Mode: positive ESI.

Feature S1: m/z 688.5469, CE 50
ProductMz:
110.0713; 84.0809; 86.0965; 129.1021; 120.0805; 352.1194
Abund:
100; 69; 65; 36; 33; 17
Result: Low-mass fragments fit 129.1021 C6H13N2O+, 120.0805 C8H10N+, 110.0713 C5H8N3+, 86.0965 C5H12N+, 84.0809 C5H10N+. No confident formula. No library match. The spectrum may be mixed. Elutes at 17.0 min.

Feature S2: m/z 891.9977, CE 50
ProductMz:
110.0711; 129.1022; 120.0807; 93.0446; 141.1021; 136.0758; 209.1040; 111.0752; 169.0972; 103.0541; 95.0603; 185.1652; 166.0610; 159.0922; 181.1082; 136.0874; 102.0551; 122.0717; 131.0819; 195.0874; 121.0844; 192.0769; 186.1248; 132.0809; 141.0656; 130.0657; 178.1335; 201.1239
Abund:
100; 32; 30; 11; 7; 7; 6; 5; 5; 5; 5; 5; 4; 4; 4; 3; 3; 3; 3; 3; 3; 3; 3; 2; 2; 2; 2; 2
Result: Low-mass fragments fit 141.1021 C7H13N2O+, 136.0758 C8H10NO+, 129.1022 C6H13N2O+, 120.0807 C8H10N+, 110.0711 C5H8N3+, 93.0446 C5H5N2+. No confident formula. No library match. The spectrum may be mixed. Elutes at 17.0 min.

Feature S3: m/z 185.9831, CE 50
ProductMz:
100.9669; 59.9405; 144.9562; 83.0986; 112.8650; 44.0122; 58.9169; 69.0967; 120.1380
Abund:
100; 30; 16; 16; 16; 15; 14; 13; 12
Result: Likely inorganic or metal-containing ion. A better scan would help confirm this. (p = 0.78). Elutes at 17.0 min.

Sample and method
Sample origin: Homo sapiens (uninfected)
Acquired on: Thermo Orbitrap Exploris 240
Time: 8 h
Health: uninfected
Treatment: vehicle (DMSO)
Material: red blood cells
Run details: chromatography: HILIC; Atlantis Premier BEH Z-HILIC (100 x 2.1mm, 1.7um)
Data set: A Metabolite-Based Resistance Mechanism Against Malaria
